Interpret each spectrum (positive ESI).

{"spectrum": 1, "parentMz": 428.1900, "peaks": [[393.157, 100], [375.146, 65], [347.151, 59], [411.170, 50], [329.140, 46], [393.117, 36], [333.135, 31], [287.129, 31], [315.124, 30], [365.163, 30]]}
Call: Ion C20H30NO9+, likely [M+NH4]+ of C20H26O9; structure open. Eluted at 4.9 min.

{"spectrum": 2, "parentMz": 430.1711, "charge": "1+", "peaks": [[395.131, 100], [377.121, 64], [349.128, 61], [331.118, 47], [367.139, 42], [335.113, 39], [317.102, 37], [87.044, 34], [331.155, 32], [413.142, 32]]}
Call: Ion C19H28NO10+, likely [M+NH4]+ of C19H24O10; structure open. (p = 0.97). Eluted at 4.3 min.
Fragment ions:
- 367.139: C18H23O8+
- 349.128: C18H21O7+
- 335.113: C17H19O7+
- 331.118: C18H19O6+
- 317.102: C17H17O6+
- 87.044: C4H7O2+

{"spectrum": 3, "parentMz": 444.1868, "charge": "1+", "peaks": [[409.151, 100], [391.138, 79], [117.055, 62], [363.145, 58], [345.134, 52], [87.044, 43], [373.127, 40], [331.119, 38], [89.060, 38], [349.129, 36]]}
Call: Ion C20H30NO10+, likely [M+NH4]+ of C20H26O10; structure open. (p = 0.95). Eluted at 4.5 min.
Fragment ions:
- 391.138: C20H23O8+
- 363.145: C19H23O7+
- 349.129: C18H21O7+
- 345.134: C19H21O6+
- 331.119: C18H19O6+
- 117.055: C5H9O3+
- 89.060: C4H9O2+
- 87.044: C4H7O2+

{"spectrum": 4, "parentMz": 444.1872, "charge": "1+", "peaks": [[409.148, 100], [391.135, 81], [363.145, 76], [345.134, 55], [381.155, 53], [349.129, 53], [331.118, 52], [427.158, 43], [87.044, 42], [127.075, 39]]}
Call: Ion formula C20H30NO10+; adduct and structure open. (p = 1.00). Eluted at 5.1 min.
Fragment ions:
- 381.155: C19H25O8+
- 363.145: C19H23O7+
- 349.129: C18H21O7+
- 345.134: C19H21O6+
- 331.118: C18H19O6+
- 127.075: C7H11O2+
- 87.044: C4H7O2+

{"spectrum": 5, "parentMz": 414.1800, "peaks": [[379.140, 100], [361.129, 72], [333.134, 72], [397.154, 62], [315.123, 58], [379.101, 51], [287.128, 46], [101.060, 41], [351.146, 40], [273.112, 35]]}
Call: Reads as metal adduct ion. (p = 0.74). Eluted at 3.9 min.

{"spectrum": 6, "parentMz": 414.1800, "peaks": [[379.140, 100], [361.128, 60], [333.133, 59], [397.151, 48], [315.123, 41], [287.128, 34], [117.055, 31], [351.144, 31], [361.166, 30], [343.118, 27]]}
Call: Reads as metal adduct ion. (p = 0.74). Eluted at 4.4 min.

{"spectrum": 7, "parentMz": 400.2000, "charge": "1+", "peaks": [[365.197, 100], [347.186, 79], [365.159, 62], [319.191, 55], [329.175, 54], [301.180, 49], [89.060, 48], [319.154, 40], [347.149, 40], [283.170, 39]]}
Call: Low-mass fragments fit 89.060 C4H9O2+. Eluted at 5.9 min.

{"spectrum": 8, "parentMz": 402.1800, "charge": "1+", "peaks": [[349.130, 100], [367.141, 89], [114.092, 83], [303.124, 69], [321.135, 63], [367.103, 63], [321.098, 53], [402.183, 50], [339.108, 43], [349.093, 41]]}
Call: Reads as metal adduct ion. (p = 0.85). Eluted at 3.8 min.

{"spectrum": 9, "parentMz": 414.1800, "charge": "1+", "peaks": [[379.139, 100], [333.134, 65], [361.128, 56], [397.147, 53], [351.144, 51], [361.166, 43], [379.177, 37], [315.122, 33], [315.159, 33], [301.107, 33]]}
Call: Reads as metal adduct ion. (p = 0.74). Eluted at 4.9 min.

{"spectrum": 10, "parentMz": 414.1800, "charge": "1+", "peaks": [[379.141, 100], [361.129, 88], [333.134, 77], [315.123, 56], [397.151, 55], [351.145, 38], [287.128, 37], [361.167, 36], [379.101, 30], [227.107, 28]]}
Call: Reads as metal adduct ion. (p = 0.74). Eluted at 4.2 min.

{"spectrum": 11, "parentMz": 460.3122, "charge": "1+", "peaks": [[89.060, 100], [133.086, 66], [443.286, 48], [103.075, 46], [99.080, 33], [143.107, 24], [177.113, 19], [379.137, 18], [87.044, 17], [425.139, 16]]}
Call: Ion C20H46NO10+, likely [M+NH4]+ of C20H42O10; structure open. Likely class: Organooxygen compounds. (p = 0.89). Eluted at 4.8 min.
Fragment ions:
- 443.286: C20H43O10+
- 177.113: C8H17O4+
- 143.107: C8H15O2+
- 133.086: C6H13O3+
- 103.075: C5H11O2+
- 99.080: C6H11O+
- 89.060: C4H9O2+
- 87.044: C4H7O2+

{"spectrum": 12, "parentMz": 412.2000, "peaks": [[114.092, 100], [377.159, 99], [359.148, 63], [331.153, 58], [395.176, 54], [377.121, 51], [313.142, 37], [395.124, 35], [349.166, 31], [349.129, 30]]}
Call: Low-mass fragments fit 114.092 C6H12NO+. Eluted at 5.1 min.

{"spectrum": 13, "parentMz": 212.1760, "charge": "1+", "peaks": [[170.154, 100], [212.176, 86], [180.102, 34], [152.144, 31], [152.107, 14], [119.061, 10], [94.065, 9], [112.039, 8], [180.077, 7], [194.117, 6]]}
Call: Ion C11H22N3O+, likely [M+H]+ of C11H21N3O; structure open. A better scan would help confirm this. (p = 0.76). Eluted at 5.2 min.
Fragment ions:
- 212.176: C11H22N3O+ (precursor)
- 170.154: C10H20NO+
- 152.144: C10H18N+
- 152.107: C9H14NO+
- 94.065: C6H8N+

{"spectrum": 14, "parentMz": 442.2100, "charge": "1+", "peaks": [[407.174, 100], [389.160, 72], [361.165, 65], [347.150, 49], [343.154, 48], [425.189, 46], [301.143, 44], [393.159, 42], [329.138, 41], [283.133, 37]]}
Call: Mass differences fit H2O + NH3 to 407.174. Eluted at 5.8 min.

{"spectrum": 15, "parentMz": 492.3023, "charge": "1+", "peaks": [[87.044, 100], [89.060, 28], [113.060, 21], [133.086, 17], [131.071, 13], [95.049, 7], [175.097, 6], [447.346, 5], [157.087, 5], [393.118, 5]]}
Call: Tentatively OCCOCCOCCOCCOCCOOCCOCCOCCOCCOCCO or a related isomer (C20H42O12, [M+NH4]+). Likely class: Organooxygen compounds. (p = 0.52). Eluted at 3.9 min.
Fragment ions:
- 175.097: C8H15O4+
- 157.087: C8H13O3+
- 133.086: C6H13O3+
- 131.071: C6H11O3+
- 113.060: C6H9O2+
- 95.049: C6H7O+
- 89.060: C4H9O2+
- 87.044: C4H7O2+
Ranked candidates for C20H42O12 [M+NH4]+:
- 0.20 OCCOCCOCCOCCOCCOOCCOCCOCCOCCOCCO
- 0.80 none of these

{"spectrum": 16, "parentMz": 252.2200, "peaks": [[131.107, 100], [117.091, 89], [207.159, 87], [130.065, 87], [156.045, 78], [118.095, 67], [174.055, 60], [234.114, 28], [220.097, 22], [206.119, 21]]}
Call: Not annotated. Eluted at 4.6 min.

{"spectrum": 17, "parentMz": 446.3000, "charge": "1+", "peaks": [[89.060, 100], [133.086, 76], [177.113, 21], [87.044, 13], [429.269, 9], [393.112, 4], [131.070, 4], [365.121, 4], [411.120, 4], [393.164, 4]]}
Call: Low-mass fragments fit 133.086 C6H13O3+, 89.060 C4H9O2+, 87.044 C4H7O2+. Eluted at 4.2 min.

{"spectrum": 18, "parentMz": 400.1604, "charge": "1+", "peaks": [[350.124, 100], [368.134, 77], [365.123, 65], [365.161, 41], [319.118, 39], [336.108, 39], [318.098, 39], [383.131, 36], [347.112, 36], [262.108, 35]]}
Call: Ion formula probably C18H26NO9+. (p = 0.81). Eluted at 4.3 min.
Fragment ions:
- 368.134: C17H22NO8+
- 365.123: C18H21O8+
- 350.124: C17H20NO7+
- 347.112: C18H19O7+
- 336.108: C16H18NO7+
- 319.118: C17H19O6+
- 318.098: C16H16NO6+
- 262.108: C14H16NO4+

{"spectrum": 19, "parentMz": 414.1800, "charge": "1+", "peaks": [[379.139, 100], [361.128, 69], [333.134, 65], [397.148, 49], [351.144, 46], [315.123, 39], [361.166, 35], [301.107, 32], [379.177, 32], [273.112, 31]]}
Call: Reads as metal adduct ion. (p = 0.74). Eluted at 4.7 min.

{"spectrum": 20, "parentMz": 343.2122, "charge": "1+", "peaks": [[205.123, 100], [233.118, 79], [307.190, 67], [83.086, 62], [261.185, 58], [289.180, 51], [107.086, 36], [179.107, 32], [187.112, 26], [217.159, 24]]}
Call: Ion C18H31O6+, likely [M+H]+ of C18H30O6; structure open. (p = 0.88). Eluted at 5.6 min.
Fragment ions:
- 307.190: C18H27O4+
- 289.180: C18H25O3+
- 261.185: C17H25O2+
- 217.159: C15H21O+
- 187.112: C13H15O+
- 179.107: C11H15O2+
- 107.086: C8H11+
- 83.086: C6H11+

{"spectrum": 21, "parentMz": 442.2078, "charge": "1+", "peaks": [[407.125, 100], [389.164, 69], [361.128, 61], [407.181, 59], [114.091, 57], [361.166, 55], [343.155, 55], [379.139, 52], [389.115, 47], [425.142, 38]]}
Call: Ion formula C21H32NO9+; adduct and structure open. (p = 0.99). Eluted at 5.2 min.
Fragment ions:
- 379.139: C19H23O8+
- 361.166: C20H25O6+
- 361.128: C19H21O7+
- 343.155: C20H23O5+

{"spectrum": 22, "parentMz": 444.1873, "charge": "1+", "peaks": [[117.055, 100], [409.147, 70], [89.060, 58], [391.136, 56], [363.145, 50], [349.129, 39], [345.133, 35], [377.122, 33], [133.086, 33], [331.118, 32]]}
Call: Ion C20H30NO10+, likely [M+NH4]+ of C20H26O10; structure open. (p = 0.75). Eluted at 5.2 min.
Fragment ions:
- 363.145: C19H23O7+
- 349.129: C18H21O7+
- 345.133: C19H21O6+
- 331.118: C18H19O6+
- 133.086: C6H13O3+
- 117.055: C5H9O3+
- 89.060: C4H9O2+

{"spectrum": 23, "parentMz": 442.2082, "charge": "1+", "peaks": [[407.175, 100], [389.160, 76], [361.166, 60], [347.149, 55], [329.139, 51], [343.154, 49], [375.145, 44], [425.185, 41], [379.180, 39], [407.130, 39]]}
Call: Ion C21H32NO9+, likely [M+NH4]+ of C21H28O9; structure open. (p = 0.98). Eluted at 5.9 min.
Fragment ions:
- 389.160: C21H25O7+
- 375.145: C20H23O7+
- 361.166: C20H25O6+
- 347.149: C19H23O6+
- 343.154: C20H23O5+
- 329.139: C19H21O5+

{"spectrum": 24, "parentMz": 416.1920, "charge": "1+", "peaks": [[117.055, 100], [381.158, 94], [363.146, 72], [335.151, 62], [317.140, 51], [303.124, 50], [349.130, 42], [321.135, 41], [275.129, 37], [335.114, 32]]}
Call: Ion formula C19H30NO9+; adduct and structure open. Another ion of the same compound would help confirm this. Eluted at 5.1 min.

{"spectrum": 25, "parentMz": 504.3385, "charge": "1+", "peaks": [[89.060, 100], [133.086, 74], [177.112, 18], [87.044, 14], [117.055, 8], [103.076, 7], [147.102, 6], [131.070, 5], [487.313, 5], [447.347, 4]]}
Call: Tentatively CCOCCOCCOCCOCCOCCOCCOCCOCCOCCOCCO (C22H46O11, [M+NH4]+). Likely class: Organooxygen compounds. (p = 0.62). Eluted at 4.8 min.
Fragment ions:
- 487.313: C22H47O11+
- 177.112: C8H17O4+
- 147.102: C7H15O3+
- 133.086: C6H13O3+
- 131.070: C6H11O3+
- 117.055: C5H9O3+
- 103.076: C5H11O2+
- 89.060: C4H9O2+
- 87.044: C4H7O2+
Ranked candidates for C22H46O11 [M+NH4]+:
- 0.62 CCOCCOCCOCCOCCOCCOCCOCCOCCOCCOCCO
- 0.03 OCCOCCOCCOCCOCCCCOCCOCCOCCOCCOCCO
- 0.35 none of these

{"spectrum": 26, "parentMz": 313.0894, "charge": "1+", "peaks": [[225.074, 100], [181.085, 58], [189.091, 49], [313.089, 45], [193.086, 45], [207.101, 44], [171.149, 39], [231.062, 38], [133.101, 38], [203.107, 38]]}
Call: Ion formula probably C12H18NaO8+. Likely class: Carboxylic acids and derivatives. (p = 0.57). Eluted at 5.8 min.
Fragment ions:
- 313.089: C12H18NaO8+ (precursor)
- 225.074: C9H14NaO5+
- 193.086: C11H13O3+
- 181.085: C8H14NaO3+
- 133.101: C10H13+
Ranked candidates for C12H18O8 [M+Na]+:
- 0.38 tetramethyl butane-1,1,4,4-tetracarboxylate, COC(=O)C(CCC(C(=O)OC)C(=O)OC)C(=O)OC
- 0.05 tetramethyl 2-methylpropane-1,1,3,3-tetracarboxylate, COC(=O)C(C(=O)OC)C(C)C(C(=O)OC)C(=O)OC
- 0.57 none of these

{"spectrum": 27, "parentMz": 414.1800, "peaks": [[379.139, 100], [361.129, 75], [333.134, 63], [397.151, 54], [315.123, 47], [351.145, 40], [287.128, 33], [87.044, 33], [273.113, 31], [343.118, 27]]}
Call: Reads as metal adduct ion. (p = 0.74). Eluted at 4.3 min.

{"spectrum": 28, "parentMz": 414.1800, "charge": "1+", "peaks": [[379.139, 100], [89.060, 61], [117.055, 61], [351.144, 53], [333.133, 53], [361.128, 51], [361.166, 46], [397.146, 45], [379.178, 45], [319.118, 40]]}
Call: Reads as metal adduct ion. A better scan would help confirm this. (p = 0.73). Eluted at 5.1 min.

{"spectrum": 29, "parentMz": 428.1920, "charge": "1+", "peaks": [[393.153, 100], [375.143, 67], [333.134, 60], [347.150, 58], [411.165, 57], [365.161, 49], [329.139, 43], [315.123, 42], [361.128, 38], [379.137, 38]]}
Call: Ion C20H30NO9+, likely [M+NH4]+ of C20H26O9; structure open. (p = 0.97). Eluted at 5.7 min.
Fragment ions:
- 411.165: C20H27O9+
- 365.161: C19H25O7+
- 361.128: C19H21O7+
- 347.150: C19H23O6+
- 333.134: C18H21O6+
- 329.139: C19H21O5+
- 315.123: C18H19O5+

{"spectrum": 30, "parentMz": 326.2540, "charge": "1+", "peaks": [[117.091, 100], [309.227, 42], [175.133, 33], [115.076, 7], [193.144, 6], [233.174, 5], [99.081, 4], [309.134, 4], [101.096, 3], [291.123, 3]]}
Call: Tentatively PPG (5), CC(O)COC(C)COC(C)COC(C)COC(C)CO or a related isomer (C15H32O6, [M+NH4]+). Likely class: Organooxygen compounds. (p = 0.56). Eluted at 5.4 min.
Fragment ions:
- 309.227: C15H33O6+
- 233.174: C12H25O4+
- 193.144: C9H21O4+
- 175.133: C9H19O3+
- 117.091: C6H13O2+
- 115.076: C6H11O2+
- 99.081: C6H11O+
Ranked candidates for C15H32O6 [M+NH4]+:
- 0.33 PPG (5), CC(O)COC(C)COC(C)COC(C)COC(C)CO
- 0.22 OCCCOCCCOCCCOCCCOCCCO
- 0.06 CC(O)COCC(C)OCC(C)OCC(C)OCC(C)O (in silico)
- 0.04 CC(O)COC(C)COCC(C)OCC(C)OCC(C)O
- 0.03 CC(O)COCC(C)OC(C)COCC(C)OC(C)CO
- 0.32 none of these

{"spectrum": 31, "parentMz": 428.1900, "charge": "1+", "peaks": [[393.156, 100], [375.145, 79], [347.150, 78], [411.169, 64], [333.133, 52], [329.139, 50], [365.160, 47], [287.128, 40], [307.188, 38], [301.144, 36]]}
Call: Ion C20H30NO9+, likely [M+NH4]+ of C20H26O9; structure open. (p = 0.97). Eluted at 5.1 min.
Fragment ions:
- 375.145: C20H23O7+
- 365.160: C19H25O7+
- 347.150: C19H23O6+
- 333.133: C18H21O6+
- 329.139: C19H21O5+
- 301.144: C18H21O4+
- 287.128: C17H19O4+

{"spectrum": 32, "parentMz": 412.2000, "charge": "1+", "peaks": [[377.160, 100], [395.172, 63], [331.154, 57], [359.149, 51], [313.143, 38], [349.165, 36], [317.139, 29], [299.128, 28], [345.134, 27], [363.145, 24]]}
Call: Mass differences fit NH3 to 395.172. Eluted at 5.9 min.

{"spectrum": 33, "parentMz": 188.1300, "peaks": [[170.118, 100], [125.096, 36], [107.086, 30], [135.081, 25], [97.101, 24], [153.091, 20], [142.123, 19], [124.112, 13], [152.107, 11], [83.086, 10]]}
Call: Ion C9H18NO3+, likely [M+H]+ of C9H17NO3; structure open. (p = 0.84). Eluted at 4.0 min.
Fragment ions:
- 170.118: C9H16NO2+
- 153.091: C9H13O2+
- 152.107: C9H14NO+
- 142.123: C8H16NO+
- 135.081: C9H11O+
- 125.096: C8H13O+
- 124.112: C8H14N+
- 107.086: C8H11+
- 97.101: C7H13+
- 83.086: C6H11+

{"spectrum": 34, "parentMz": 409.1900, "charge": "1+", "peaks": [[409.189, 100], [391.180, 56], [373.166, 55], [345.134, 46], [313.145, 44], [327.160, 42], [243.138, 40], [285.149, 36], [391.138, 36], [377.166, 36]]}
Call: Reads as calcium adduct ion (CaC17H36NO5Cl+). A better scan would help confirm this. (p = 0.79). Eluted at 5.8 min.

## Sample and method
Source given for the study: environmental samples
Instrument: Q Exactive
Study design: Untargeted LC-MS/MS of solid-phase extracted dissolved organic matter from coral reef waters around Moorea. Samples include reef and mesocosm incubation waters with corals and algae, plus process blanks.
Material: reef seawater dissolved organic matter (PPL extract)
Extract: solid-phase extraction (PPL)
Setting: coral reef, Moorea
Title: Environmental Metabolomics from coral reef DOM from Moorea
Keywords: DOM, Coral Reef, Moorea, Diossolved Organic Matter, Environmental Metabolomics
